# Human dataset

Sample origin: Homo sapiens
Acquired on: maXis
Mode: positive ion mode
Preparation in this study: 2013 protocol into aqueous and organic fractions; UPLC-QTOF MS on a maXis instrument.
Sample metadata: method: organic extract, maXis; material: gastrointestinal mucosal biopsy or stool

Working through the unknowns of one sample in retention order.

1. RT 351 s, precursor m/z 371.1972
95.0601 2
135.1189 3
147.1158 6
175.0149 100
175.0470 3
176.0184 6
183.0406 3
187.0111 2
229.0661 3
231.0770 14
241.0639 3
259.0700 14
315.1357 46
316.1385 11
C19H32O5P+; most likely C19H31O5P as [M+H]+. No structure assigned. Estimated probability 0.73.
Peak assignments: 315.1357 = C15H24O5P+ (loss of C4H8); 231.0770 = C10H16O4P+ (loss of C9H16O); 175.0149 = C6H8O4P+ (loss of C13H24O); 147.1158 = C11H15+
Possible structures for C19H31O5P [M+H]+ (probability): CC1(CO)COP(=O)(Oc2ccc(C(C)(C)C)cc2C(C)(C)C)OC1 (in silico) 0.15; other 0.85

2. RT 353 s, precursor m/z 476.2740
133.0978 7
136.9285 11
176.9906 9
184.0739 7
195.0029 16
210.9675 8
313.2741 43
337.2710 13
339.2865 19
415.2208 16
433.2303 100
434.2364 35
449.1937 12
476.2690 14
Probably LPE 16:0, C21H44NO7P, as [M+Na]+. Estimated probability 0.88.
Peak assignments: 476.2690 = C21H44NNaO7P+ (precursor); 433.2303 = C19H39NaO7P+ (loss of C2H5N); 415.2208 = C19H37NaO6P+ (loss of C2H7NO); 339.2865 = C19H40NaO3+ (loss of C2H4NO4P); 337.2710 = C19H38NaO3+ (loss of C2H6NO4P); 313.2741 = C19H37O3+ (loss of C2H7NNaO4P); 195.0029 = C3H9NaO6P+; 176.9906 = C3H7NaO5P+

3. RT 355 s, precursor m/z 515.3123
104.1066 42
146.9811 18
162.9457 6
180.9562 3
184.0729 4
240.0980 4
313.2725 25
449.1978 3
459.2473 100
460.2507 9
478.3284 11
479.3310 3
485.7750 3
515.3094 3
Mass differences fit C4H8 to 459.2473. Low-mass fragments fit 104.1066 C5H14NO+. Often a marker: 104.1066 (choline); isomers are possible.

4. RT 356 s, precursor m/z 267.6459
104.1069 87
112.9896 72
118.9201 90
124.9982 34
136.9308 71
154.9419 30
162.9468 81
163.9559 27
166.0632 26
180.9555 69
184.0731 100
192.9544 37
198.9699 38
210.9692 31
Unknown.

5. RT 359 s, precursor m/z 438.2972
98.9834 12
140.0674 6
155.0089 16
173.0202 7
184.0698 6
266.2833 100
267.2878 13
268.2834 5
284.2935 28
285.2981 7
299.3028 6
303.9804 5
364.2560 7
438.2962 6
A weak lead: LPE O-16:1, C21H44NO6P, [M+H]+. A better scan would help confirm this. Estimated probability 0.60.
Peak assignments: 438.2962 = C21H45NO6P+ (precursor); 284.2935 = C18H38NO+ (loss of C3H7O5P); 266.2833 = C18H36N+ (loss of C3H9O6P); 173.0202 = C3H10O6P+; 155.0089 = C3H8O5P+; 98.9834 = H4O4P+

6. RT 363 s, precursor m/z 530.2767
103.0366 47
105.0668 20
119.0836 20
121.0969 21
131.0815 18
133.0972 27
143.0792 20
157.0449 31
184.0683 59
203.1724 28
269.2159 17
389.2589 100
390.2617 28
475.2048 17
Mass differences fit C2H8NO4P to 389.2589.

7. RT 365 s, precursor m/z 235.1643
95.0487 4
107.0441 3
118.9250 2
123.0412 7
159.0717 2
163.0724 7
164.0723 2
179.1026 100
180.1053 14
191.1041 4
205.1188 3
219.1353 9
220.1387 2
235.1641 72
Ranked ion formulas (unconfirmed): C10H23N2O4+ (37% of fragment height).

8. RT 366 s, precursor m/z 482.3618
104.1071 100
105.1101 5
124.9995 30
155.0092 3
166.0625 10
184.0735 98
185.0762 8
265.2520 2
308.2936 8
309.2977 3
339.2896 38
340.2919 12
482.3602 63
Probably LPC O-16:0, C24H52NO6P, as [M+H]+. Estimated probability 0.78.
Peak assignments: 482.3602 = C24H53NO6P+ (precursor); 339.2896 = C21H39O3+ (loss of C3H14NO3P); 166.0625 = C5H13NO3P+; 124.9995 = C2H6O4P+; 104.1071 = C5H14NO+

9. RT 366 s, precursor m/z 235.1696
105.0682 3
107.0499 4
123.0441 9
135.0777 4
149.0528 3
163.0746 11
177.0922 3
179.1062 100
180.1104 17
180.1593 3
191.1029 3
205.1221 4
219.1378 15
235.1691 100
Likely 3,5-Ditert-butyl-4-hydroxybenzaldehyde, CC(C)(C)c1cc(C=O)cc(C(C)(C)C)c1O (C15H22O2, [M+H]+). Estimated probability 0.87.
Peak assignments: 235.1691 = C15H23O2+ (precursor); 219.1378 = C14H19O2+ (loss of CH4); 205.1221 = C13H17O2+ (loss of C2H6); 179.1062 = C11H15O2+ (piece *c1cc(C=O)cc(C(C)(C)C)c1O); 163.0746 = C10H11O2+ (loss of C5H12); 123.0441 = C7H7O2+ (loss of C8H16)
Possible structures for C15H22O2 [M+H]+ (probability): 3,5-Ditert-butyl-4-hydroxybenzaldehyde, CC(C)(C)c1cc(C=O)cc(C(C)(C)C)c1O 0.87; 3,5-Di-tert-butylsalicylaldehyde, CC(C)(C)c1cc(C=O)c(O)c(C(C)(C)C)c1 0.05; other 0.08

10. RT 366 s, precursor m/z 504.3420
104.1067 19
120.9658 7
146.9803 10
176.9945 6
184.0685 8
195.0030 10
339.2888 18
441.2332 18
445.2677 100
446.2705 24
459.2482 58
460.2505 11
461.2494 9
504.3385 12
C24H52NNaO6P+; most likely C24H52NO6P as [M+Na]+. No structure assigned. Likely class: Glycerophospholipids. Estimated probability 0.96.
Peak assignments: 504.3385 = C24H52NNaO6P+ (precursor); 445.2677 = C21H43NaO6P+ (loss of C3H9N); 339.2888 = C21H39O3+ (loss of C3H13NNaO3P); 195.0030 = C3H9NaO6P+; 146.9803 = C2H5NaO4P+; 104.1067 = C5H14NO+

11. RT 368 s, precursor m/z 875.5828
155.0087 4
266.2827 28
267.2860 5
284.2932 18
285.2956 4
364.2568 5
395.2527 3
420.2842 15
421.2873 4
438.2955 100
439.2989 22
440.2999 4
Ion formula probably C42H89N2O12P2+. Estimated probability 0.58.
Peak assignments: 420.2842 = C21H43NO5P+; 284.2932 = C18H38NO+; 266.2827 = C18H36N+

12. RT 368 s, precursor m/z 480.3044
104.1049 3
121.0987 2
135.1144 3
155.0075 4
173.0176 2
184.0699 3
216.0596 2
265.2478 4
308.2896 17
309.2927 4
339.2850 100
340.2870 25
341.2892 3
Ion formula probably C23H47NO7P+. A better scan would help confirm this.

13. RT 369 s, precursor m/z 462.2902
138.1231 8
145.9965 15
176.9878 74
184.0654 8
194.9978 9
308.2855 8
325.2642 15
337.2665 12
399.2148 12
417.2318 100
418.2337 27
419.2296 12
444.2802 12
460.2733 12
Mass differences fit H2O to 444.2802, C2H7N to 417.2318.

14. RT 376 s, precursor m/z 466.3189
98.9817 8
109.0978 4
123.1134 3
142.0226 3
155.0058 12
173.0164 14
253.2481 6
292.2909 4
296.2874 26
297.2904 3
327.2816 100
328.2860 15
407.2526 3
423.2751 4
Ion formula probably C26H44NO6+. A better scan would help confirm this. Much of the strong signal is not assigned to this ion.

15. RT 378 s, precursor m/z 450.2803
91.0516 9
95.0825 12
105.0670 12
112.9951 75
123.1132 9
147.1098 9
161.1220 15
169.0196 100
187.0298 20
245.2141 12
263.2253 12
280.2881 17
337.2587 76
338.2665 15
Not annotated.

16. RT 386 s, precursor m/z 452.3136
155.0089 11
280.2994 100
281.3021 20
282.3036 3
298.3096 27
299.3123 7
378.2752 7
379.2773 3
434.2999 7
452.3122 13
A weak lead: LPE O-17:1, C22H46NO6P, [M+H]+. Estimated probability 0.63.
Peak assignments: 452.3122 = C22H47NO6P+ (precursor); 434.2999 = C22H45NO5P+ (loss of H2O); 378.2752 = C19H41NO4P+ (loss of C3H6O2); 298.3096 = C19H40NO+ (loss of C3H7O5P); 280.2994 = C19H38N+ (loss of C3H9O6P); 155.0089 = C3H8O5P+

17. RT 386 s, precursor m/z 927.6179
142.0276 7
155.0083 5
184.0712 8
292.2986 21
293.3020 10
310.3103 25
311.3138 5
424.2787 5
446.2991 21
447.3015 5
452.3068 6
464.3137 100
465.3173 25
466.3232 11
Ion formula probably C46H93N2O12P2+. This ion alone may not settle the call. Estimated probability 0.81.
Peak assignments: 446.2991 = C23H45NO5P+; 424.2787 = C20H43NO6P+; 310.3103 = C20H40NO+; 292.2986 = C20H38N+; 155.0083 = C5H3N2O4+

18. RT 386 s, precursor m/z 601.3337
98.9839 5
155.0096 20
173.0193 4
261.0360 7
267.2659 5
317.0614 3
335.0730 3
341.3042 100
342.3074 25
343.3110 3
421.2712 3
A weak lead: LPI 18:0, C27H53O12P, [M+H]+. Estimated probability 0.65.
Peak assignments: 341.3042 = C21H41O3+; 267.2659 = C18H35O+; 261.0360 = C6H14O9P+; 155.0096 = C3H8O5P+; 98.9839 = H4O4P+

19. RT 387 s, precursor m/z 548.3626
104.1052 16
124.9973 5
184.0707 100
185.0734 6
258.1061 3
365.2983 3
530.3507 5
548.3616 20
Ion formula probably C26H54NNaO7P+. The selected precursor is its M+2 isotope peak. Estimated probability 0.70.

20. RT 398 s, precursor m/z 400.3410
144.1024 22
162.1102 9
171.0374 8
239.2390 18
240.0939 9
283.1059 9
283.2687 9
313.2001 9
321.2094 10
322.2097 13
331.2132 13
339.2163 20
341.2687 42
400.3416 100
Composition C23H46NO4+; not identified further.

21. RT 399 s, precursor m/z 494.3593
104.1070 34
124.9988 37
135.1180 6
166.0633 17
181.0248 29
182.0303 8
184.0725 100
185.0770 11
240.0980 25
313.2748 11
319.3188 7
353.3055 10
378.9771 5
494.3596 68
C25H53NO6P+; most likely C25H52NO6P as [M+H]+. No structure assigned. Estimated probability 0.94.
Peak assignments: 494.3596 = C25H53NO6P+ (precursor); 353.3055 = C22H41O3+ (loss of C3H12NO3P); 313.2748 = C22H35N+•; 240.0980 = C8H19NO5P+; 181.0248 = C5H10O5P+; 124.9988 = C2H6O4P+; 104.1070 = C5H14NO+

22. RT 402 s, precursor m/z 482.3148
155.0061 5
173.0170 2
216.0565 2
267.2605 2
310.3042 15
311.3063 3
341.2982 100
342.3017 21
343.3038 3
Ion formula probably C23H47NO7P+. The selected precursor is its M+2 isotope peak.

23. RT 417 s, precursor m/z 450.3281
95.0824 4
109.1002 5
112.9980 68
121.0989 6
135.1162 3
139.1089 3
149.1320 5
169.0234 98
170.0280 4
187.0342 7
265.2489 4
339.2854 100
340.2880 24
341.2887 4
Low-mass fragments fit 169.0234 C6H5N2O4+, 149.1320 C11H17+.

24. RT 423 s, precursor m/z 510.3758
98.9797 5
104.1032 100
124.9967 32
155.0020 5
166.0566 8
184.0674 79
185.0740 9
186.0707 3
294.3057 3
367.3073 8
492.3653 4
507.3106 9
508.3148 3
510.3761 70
Ion formula probably C26H57NO4PS+.

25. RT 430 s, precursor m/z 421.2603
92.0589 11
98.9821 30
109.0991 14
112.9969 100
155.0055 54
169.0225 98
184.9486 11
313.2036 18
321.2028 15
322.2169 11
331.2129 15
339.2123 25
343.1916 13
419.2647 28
Low-mass fragments fit 169.0225 C6H5N2O4+.

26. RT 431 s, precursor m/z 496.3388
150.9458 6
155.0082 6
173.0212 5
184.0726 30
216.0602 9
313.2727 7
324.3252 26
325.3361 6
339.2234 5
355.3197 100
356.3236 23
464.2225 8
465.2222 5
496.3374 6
Ion formula probably C24H51NO7P+. Estimated probability 0.88.
Peak assignments: 496.3374 = C24H51NO7P+ (precursor); 355.3197 = C22H43O3+ (loss of C2H8NO4P); 324.3252 = C21H42NO+ (loss of C3H9O6P); 313.2727 = C19H37O3+ (loss of C5H14NO4P); 173.0212 = C3H10O6P+

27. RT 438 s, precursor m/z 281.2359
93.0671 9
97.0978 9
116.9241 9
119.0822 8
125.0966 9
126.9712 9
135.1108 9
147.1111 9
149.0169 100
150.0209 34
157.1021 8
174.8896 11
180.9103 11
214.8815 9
Unassigned.

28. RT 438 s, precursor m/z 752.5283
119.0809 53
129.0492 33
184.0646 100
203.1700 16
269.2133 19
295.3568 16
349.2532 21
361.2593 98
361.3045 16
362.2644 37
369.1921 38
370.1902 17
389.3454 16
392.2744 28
Low-mass fragments fit 119.0809 C4H11N2O2+.

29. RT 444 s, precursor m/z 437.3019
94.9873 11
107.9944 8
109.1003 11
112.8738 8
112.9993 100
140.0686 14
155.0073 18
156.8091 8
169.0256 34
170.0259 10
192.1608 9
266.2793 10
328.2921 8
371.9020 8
Low-mass fragments fit 109.1003 C8H13+.
